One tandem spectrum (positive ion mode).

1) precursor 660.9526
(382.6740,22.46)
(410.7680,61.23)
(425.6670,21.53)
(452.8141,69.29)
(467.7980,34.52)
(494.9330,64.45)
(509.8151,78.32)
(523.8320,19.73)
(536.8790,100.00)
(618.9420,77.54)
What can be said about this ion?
Likely inorganic or metal-containing ion. Confidence 0.65. Observed at 53.1 min.

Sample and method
Source: Homo sapiens
Acquired on: Orbitrap Eclipse
Preparation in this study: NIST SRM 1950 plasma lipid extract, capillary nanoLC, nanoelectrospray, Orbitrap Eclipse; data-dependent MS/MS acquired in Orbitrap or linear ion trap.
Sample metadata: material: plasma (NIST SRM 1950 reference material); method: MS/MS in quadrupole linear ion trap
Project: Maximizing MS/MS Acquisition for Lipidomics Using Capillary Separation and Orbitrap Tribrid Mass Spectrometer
Keywords: lipidomics, nanoLC, tribrid instrument
Accession: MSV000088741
